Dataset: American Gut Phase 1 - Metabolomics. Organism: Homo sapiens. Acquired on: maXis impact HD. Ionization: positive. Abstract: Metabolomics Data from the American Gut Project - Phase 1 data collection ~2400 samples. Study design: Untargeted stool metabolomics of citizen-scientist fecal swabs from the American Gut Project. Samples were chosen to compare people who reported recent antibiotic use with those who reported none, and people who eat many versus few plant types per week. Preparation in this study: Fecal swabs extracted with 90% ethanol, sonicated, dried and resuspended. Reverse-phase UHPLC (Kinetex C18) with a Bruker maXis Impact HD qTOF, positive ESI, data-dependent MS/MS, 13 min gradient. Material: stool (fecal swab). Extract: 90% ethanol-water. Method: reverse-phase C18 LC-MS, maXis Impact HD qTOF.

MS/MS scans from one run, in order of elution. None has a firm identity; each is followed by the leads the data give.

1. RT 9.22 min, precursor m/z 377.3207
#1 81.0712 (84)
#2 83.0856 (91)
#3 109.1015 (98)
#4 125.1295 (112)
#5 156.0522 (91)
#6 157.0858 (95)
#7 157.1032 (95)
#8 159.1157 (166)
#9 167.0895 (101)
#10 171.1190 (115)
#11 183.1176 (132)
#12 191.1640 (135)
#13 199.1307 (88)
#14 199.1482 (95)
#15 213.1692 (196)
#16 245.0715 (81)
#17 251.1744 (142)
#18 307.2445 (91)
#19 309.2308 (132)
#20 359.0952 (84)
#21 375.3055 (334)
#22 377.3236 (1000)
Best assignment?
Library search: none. No formula scored well. By mass alone: 109.1015 C8H13+, 83.0856 C6H11+.

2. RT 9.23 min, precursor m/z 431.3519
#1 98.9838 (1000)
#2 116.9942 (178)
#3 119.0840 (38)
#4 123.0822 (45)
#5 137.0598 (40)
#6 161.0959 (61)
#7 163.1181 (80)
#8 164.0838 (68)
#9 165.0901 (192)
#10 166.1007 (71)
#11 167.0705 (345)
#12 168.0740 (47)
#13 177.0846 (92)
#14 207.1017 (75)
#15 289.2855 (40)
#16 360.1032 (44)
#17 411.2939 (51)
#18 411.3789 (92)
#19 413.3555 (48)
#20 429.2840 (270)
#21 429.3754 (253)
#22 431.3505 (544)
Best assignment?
Best ion formula, uncertain: C28H47O3+. This scan alone may not settle the call. Much of the strong signal is not assigned to this ion.

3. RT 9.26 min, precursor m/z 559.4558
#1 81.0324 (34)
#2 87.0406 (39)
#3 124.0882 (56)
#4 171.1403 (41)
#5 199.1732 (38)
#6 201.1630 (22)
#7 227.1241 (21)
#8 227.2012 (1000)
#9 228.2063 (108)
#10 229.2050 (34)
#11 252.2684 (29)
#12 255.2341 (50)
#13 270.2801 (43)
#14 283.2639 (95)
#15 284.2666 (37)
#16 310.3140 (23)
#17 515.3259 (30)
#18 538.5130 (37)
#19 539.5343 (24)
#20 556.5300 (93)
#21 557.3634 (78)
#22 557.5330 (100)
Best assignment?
Best ion formula, uncertain: C32H63O7+. This scan alone may not settle the call. (p = 0.82).
Annotated peaks: 283.2639 C18H35O2+; 227.2012 C14H27O2+

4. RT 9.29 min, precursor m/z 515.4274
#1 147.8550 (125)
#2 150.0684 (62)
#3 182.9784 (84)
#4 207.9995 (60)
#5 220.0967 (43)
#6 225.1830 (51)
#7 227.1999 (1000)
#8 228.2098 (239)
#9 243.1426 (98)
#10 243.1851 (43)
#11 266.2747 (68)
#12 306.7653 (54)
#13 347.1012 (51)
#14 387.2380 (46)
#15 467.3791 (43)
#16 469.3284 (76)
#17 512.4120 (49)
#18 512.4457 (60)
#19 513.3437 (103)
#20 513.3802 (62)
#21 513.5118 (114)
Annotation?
Best ion formula, uncertain: C30H59O6+. This scan alone may not settle the call. (p = 0.81).
Annotated peaks: 227.1999 C14H27O2+

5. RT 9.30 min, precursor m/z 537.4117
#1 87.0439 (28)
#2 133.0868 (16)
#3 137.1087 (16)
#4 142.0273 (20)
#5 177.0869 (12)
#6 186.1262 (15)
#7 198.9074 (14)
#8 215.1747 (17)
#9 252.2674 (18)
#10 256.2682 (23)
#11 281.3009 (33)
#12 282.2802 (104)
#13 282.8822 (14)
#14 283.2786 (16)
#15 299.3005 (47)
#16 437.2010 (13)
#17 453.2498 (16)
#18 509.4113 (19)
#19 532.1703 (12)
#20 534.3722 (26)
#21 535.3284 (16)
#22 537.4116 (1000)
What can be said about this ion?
Best ion formula, uncertain: C30H58NaO6+. This ion alone may not settle the call.

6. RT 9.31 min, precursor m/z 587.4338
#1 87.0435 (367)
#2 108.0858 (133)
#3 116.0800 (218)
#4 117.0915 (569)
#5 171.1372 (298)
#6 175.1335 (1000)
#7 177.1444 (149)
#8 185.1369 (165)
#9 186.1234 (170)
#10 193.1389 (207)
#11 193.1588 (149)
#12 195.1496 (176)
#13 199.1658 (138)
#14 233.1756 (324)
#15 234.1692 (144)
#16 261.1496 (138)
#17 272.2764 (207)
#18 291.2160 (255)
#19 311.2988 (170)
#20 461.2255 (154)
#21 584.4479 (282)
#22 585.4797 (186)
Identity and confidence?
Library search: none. No formula scored well. By mass alone: 117.0915 C6H13O2+, 87.0435 C4H7O2+.

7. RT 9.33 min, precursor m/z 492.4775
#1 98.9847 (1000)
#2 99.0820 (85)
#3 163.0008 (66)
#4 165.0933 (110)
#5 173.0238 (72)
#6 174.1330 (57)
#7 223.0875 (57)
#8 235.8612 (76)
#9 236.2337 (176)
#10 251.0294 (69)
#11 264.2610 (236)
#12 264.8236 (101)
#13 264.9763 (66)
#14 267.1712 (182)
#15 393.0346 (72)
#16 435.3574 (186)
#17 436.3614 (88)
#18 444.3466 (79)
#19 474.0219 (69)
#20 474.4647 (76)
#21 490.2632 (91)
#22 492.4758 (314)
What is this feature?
Composition C32H62NO2+; not identified further. This scan alone may not settle the call. Much of the strong signal is not assigned to this ion.

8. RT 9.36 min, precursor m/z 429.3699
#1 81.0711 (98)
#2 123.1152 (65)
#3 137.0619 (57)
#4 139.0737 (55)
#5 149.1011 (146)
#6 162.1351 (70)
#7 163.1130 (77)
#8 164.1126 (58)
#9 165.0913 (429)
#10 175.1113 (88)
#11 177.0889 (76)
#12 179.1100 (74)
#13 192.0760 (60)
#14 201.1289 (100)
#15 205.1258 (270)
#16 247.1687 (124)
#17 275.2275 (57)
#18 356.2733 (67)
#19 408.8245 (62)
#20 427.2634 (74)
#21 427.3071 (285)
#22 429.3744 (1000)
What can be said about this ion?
Composition C29H49O2+; not identified further. This scan alone may not settle the call.

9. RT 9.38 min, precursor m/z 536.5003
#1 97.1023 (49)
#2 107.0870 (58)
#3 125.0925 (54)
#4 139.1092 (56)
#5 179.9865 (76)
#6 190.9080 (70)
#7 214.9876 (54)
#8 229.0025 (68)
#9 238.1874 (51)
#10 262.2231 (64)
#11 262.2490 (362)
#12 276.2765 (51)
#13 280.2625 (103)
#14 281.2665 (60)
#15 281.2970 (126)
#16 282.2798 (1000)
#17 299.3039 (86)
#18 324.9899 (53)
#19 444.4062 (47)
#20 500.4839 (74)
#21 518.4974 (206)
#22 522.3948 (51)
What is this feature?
Best ion formula, uncertain: C34H66NO3+. (p = 0.58).
Annotated peaks: 500.4839 C34H62NO+ (2 H2O lost); 282.2798 C18H36NO+; 280.2625 C18H34NO+

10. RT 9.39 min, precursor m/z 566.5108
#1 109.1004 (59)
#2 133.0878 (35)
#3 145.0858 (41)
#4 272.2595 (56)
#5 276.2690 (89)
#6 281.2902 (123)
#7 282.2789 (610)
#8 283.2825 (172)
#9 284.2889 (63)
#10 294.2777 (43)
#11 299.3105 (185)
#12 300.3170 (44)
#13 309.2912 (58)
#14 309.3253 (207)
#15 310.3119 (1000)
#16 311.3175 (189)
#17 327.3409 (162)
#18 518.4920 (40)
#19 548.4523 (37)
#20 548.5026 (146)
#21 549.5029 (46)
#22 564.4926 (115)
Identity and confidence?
Best ion formula, uncertain: C35H68NO4+. This scan alone may not settle the call. (p = 0.87).
Annotated peaks: 548.5026 C35H66NO3+ (H2O lost); 310.3119 C20H40NO+; 294.2777 C19H36NO+; 282.2789 C18H36NO+; 276.2690 C19H34N+; 272.2595 C16H34NO2+; 145.0858 C7H13O3+; 109.1004 C8H13+

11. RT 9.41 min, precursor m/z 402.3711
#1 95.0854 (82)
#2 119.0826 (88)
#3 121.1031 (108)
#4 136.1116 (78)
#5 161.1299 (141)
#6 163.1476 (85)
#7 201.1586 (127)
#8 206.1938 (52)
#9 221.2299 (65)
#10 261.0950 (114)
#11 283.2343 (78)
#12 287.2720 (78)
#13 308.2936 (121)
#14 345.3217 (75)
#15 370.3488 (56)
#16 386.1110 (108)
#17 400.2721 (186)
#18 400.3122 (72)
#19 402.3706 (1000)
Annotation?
Best ion formula, uncertain: C27H48NO+. This scan alone may not settle the call.

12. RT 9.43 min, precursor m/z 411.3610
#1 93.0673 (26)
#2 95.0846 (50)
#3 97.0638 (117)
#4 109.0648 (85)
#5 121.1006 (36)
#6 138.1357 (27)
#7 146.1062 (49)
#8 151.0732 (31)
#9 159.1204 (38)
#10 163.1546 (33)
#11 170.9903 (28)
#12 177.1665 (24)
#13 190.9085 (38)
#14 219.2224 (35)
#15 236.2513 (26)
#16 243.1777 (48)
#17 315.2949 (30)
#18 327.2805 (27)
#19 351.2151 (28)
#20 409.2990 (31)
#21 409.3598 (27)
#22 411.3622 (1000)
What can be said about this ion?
Best ion formula, uncertain: C29H47O+. This scan alone may not settle the call.

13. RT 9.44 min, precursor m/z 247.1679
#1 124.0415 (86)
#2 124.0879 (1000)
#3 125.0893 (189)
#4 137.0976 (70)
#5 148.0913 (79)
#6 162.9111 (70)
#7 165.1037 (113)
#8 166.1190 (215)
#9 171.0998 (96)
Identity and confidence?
Best ion formula, uncertain: C16H23O2+. This scan alone may not settle the call. (p = 0.87)

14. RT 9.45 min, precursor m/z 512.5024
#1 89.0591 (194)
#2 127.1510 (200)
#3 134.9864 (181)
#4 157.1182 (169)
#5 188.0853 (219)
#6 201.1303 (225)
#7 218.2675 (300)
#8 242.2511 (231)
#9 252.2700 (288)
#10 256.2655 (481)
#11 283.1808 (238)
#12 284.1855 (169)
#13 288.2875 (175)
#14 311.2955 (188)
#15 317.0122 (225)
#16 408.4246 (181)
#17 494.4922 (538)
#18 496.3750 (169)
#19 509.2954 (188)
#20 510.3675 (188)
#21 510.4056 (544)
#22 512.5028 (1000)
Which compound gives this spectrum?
Best ion formula, uncertain: C32H66NO3+. Much of the strong signal is not assigned to this ion.

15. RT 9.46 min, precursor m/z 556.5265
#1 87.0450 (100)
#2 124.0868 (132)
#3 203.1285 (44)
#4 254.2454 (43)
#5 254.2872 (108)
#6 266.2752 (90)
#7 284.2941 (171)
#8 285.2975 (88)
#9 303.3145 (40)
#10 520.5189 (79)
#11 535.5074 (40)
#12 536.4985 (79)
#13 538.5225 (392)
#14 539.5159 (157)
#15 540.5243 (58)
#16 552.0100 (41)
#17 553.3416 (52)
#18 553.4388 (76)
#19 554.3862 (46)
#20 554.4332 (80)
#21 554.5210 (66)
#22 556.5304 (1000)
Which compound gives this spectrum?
Composition C34H70NO4+; not identified further. This scan alone may not settle the call.

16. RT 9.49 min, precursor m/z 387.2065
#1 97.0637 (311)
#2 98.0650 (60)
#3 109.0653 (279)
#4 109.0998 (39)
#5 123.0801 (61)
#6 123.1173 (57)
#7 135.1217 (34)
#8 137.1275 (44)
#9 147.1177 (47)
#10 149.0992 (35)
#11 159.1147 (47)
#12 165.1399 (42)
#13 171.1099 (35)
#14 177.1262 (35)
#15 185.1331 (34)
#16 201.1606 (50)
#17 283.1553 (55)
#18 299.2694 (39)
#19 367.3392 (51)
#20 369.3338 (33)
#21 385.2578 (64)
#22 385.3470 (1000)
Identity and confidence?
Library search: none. No formula scored well. By mass alone: 123.1173 C9H15+, 109.0653 C7H9O+.

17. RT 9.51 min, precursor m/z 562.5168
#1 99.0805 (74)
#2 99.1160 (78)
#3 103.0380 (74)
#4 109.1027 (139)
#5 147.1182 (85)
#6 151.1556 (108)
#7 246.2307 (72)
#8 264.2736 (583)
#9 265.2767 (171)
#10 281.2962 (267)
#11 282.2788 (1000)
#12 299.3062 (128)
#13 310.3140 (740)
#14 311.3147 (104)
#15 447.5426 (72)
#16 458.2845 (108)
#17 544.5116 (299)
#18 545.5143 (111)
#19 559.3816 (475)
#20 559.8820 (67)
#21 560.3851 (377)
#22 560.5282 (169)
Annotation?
Ion C36H68NO3+, likely [M+H]+ of C36H67NO3; structure open.

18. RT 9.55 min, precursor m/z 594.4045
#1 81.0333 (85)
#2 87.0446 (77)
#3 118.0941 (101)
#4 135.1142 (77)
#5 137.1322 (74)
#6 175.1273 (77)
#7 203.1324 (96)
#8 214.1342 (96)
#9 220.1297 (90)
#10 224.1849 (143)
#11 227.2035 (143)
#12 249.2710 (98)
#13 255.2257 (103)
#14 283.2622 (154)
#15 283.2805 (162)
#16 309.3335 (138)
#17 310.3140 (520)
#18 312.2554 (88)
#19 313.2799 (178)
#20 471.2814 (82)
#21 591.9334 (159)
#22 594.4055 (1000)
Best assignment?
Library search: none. No formula scored well. By mass alone: 137.1322 C10H17+, 87.0446 C4H7O2+.

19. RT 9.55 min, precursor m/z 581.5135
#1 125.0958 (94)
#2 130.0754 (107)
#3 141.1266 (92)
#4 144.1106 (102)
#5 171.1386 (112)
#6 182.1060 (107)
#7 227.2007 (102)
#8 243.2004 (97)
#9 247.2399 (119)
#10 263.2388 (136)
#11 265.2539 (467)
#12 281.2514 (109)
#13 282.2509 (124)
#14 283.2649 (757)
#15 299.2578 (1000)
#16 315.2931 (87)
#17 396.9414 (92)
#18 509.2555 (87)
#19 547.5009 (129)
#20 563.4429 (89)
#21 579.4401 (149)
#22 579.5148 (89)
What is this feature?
Ion C36H69O5+, likely [M+H]+ of C36H68O5; structure open. Likely class: Glycerolipids. (p = 0.76).
Annotated peaks: 299.2578 C18H35O3+; 283.2649 C18H35O2+; 265.2539 C18H33O+; 227.2007 C14H27O2+; 171.1386 C10H19O2+; 141.1266 C9H17O+; 125.0958 C8H13O+

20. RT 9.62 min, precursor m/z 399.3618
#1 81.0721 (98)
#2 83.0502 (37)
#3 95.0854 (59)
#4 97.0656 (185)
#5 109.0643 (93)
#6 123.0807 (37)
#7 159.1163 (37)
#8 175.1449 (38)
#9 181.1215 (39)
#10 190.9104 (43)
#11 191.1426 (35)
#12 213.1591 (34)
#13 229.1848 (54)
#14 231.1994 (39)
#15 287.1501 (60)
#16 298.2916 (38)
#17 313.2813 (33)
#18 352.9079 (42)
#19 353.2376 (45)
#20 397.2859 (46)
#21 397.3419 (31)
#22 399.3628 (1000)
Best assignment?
Composition C28H47O+; not identified further.

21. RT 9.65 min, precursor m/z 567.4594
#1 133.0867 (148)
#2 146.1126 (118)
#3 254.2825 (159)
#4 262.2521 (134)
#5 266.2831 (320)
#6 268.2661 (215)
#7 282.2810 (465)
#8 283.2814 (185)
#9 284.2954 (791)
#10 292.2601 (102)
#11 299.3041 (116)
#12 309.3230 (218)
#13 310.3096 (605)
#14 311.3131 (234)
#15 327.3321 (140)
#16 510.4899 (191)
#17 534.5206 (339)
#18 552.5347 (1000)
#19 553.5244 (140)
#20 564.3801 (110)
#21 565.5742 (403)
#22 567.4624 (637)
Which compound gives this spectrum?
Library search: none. No formula scored well.

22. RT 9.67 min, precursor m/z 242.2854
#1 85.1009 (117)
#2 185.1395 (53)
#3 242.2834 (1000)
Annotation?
Composition C16H36N+; not identified further. Likely class: Organonitrogen compounds. This scan alone may not settle the call. (p = 0.91).
Annotated peaks: 242.2834 C16H36N+ precursor; 85.1009 C6H13+
